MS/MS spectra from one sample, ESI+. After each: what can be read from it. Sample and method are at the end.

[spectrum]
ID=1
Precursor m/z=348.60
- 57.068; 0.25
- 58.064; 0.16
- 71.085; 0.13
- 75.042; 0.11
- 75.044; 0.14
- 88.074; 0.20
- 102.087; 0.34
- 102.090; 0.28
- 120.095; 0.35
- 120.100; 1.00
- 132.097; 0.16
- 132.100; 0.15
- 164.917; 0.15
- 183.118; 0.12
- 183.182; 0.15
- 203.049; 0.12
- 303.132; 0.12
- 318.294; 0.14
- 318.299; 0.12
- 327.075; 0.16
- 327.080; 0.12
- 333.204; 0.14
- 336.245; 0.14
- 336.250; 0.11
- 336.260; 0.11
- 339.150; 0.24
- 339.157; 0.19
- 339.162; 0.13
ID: Small ions: 75.044 C3H7O2+. No confident formula. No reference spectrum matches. It comes off at 670 s.

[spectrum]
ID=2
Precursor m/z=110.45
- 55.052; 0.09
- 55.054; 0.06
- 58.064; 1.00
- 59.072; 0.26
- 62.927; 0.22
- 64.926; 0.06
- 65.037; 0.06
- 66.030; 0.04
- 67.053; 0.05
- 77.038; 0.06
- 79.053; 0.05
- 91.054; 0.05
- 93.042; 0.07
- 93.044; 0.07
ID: No confident formula. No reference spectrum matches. It comes off at 670 s.

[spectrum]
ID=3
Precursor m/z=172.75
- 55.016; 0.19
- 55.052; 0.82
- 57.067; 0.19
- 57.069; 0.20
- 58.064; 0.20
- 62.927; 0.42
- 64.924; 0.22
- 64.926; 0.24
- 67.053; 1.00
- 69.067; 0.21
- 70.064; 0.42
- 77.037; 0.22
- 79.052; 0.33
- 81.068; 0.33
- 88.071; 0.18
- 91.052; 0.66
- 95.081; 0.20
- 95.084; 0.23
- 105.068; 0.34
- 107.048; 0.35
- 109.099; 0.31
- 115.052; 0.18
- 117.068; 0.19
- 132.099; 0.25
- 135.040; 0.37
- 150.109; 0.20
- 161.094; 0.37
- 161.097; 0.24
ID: No confident formula. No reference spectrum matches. It comes off at 670 s.

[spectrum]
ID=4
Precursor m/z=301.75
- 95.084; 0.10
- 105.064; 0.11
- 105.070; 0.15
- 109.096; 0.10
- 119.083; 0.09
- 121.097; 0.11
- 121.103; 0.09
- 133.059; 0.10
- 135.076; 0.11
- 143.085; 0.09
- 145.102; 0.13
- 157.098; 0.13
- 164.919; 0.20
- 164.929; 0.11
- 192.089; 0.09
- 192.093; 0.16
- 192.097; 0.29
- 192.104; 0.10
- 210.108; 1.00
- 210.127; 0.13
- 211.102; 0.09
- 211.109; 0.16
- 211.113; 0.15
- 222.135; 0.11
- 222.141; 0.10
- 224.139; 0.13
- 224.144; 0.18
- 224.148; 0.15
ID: No confident formula. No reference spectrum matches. It comes off at 670 s.

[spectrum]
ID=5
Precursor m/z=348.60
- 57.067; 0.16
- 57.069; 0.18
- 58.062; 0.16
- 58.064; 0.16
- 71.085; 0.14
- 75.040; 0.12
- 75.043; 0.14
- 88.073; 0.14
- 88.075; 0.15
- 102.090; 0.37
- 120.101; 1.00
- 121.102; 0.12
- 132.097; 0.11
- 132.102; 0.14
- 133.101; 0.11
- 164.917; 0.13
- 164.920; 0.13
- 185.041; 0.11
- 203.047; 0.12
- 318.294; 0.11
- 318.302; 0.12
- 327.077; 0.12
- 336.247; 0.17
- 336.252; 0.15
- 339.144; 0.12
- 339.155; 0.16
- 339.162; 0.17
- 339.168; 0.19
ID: Small ions: 133.101 C10H13+, 132.102 C6H14NO2+. No confident formula. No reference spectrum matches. It comes off at 671 s.

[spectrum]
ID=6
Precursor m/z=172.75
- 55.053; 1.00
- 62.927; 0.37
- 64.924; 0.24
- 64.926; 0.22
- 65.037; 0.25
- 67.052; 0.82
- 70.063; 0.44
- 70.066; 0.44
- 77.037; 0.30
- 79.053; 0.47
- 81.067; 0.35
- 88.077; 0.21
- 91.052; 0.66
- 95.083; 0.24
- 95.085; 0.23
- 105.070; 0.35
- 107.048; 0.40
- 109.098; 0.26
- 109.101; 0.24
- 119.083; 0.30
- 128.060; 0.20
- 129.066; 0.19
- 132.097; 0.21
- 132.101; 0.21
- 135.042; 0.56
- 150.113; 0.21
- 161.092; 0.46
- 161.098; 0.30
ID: No confident formula. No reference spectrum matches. It comes off at 671 s.

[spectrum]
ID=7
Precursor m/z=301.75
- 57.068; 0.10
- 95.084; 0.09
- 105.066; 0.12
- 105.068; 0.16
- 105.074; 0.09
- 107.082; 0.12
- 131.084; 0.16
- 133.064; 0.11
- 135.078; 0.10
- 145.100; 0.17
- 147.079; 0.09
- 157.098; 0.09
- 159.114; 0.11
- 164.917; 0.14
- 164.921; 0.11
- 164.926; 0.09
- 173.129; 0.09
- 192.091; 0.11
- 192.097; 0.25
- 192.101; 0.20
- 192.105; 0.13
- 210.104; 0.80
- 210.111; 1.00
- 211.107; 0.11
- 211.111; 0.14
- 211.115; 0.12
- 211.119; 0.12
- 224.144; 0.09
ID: No confident formula. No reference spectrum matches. It comes off at 671 s.

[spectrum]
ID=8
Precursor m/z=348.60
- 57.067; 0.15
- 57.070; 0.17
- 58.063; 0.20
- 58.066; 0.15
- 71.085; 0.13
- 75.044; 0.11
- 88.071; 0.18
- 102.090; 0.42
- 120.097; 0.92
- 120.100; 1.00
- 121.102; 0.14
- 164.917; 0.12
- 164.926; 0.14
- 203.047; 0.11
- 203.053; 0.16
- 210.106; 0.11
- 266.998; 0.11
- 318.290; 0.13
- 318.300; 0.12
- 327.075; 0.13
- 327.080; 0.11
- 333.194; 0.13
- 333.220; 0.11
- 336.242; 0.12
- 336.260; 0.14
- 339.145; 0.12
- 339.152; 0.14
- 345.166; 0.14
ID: Small ions: 75.044 C3H7O2+, 57.070 C4H9+. No confident formula. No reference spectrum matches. It comes off at 671 s.

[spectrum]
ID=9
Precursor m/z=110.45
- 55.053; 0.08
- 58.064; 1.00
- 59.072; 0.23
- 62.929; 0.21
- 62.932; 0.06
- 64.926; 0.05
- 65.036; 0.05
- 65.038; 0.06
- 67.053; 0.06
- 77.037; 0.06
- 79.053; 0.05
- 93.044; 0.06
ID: No confident formula. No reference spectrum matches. It comes off at 672 s.

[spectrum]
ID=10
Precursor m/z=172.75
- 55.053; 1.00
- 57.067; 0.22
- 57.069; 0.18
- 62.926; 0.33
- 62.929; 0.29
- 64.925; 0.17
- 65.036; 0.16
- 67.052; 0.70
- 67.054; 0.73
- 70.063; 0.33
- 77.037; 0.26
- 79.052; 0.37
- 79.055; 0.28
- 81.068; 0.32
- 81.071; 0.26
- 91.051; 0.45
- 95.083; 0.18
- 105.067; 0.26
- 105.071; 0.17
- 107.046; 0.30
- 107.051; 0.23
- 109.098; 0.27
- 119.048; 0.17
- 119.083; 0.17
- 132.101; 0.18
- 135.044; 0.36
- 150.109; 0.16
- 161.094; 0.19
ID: No confident formula. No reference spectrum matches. It comes off at 672 s.

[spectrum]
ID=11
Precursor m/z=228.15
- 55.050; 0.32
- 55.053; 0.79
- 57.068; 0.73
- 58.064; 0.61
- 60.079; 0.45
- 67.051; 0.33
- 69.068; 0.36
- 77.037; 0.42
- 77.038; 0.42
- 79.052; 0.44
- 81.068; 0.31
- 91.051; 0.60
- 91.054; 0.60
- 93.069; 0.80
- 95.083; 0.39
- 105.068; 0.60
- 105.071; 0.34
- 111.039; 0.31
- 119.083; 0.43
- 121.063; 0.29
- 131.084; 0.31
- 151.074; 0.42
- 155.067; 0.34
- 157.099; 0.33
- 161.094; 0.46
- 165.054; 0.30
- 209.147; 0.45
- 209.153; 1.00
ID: No confident formula. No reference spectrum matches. It comes off at 672 s.

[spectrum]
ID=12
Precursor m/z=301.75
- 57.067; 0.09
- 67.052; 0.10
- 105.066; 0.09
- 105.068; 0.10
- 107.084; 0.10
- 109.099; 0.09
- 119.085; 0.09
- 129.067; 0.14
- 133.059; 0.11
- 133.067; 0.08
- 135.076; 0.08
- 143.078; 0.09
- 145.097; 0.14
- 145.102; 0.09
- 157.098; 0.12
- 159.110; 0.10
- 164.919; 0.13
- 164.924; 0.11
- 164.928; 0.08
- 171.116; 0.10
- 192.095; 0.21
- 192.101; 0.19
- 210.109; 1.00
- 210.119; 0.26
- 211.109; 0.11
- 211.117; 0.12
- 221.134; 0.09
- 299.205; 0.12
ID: No confident formula. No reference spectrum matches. It comes off at 672 s.

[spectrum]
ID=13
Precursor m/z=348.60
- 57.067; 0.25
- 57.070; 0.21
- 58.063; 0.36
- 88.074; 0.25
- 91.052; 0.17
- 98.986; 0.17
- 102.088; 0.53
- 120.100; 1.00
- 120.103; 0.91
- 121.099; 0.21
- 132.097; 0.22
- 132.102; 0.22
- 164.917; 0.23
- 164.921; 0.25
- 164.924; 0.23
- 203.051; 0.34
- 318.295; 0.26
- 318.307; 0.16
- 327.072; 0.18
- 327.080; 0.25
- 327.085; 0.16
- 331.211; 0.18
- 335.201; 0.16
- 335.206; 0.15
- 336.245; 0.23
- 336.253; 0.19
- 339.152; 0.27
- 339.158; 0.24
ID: Small ions: 132.102 C6H14NO2+, 57.070 C4H9+. No confident formula. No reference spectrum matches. It comes off at 672 s.

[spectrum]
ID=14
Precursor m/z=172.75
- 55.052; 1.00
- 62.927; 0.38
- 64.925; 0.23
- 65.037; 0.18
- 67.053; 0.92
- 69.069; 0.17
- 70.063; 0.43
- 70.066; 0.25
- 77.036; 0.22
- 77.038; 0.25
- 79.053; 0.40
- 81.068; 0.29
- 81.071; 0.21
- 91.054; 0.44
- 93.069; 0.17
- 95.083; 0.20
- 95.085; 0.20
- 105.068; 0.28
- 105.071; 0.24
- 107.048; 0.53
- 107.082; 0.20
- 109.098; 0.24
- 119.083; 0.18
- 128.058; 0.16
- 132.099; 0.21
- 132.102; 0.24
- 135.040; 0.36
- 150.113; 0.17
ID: No confident formula. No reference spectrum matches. It comes off at 672 s.

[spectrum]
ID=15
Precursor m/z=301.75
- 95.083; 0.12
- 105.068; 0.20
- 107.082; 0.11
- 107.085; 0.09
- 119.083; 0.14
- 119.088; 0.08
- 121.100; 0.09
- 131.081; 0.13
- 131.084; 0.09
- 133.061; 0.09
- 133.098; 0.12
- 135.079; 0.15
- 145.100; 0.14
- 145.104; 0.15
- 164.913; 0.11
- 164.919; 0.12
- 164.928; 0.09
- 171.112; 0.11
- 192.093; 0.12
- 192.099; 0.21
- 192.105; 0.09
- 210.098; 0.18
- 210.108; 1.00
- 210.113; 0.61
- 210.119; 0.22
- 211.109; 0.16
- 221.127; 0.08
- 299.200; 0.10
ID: No confident formula. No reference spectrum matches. It comes off at 672 s.

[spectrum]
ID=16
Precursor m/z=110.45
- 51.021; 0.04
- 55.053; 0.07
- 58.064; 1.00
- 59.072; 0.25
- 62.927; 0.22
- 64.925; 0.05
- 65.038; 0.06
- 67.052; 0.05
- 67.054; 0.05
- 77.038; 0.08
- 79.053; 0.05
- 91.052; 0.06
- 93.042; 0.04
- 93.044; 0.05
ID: No confident formula. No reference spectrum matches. It comes off at 673 s.

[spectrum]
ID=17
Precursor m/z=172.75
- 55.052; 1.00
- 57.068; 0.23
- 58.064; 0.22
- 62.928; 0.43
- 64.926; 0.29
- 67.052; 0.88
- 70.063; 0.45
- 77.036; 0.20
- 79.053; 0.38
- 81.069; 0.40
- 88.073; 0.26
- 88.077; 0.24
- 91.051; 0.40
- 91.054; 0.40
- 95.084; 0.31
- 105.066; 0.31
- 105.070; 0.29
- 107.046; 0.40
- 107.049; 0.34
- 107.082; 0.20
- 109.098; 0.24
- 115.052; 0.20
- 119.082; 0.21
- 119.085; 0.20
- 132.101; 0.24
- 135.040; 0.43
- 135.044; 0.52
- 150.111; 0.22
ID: No confident formula. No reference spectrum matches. It comes off at 673 s.

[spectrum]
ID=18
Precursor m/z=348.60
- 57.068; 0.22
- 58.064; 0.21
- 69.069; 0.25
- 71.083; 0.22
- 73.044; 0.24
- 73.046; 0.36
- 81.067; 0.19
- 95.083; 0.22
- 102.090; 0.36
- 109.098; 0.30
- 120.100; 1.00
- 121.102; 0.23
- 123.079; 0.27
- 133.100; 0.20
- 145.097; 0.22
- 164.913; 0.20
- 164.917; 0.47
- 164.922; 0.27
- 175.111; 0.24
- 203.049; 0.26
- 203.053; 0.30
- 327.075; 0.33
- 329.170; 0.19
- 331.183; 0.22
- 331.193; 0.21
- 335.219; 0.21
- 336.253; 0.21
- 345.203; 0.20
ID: Small ions: 145.097 C6H13N2O2+. No confident formula. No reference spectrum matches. It comes off at 673 s.

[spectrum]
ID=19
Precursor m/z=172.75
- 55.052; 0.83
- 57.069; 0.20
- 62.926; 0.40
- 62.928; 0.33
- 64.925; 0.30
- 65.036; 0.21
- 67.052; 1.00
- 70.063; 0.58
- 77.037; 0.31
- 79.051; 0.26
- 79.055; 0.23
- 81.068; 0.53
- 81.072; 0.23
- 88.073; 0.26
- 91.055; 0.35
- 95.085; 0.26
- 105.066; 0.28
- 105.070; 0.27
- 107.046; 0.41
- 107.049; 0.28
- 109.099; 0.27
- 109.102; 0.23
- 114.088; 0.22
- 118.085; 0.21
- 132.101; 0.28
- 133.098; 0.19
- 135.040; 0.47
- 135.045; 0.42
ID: No confident formula. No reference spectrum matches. It comes off at 674 s.

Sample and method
Organism listed for the study: Water
Study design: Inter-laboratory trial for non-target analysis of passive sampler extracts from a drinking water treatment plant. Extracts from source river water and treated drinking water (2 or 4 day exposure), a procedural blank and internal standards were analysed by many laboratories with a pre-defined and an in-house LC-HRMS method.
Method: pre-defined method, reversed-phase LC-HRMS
Material: drinking water passive sampler extract
Tags: Network
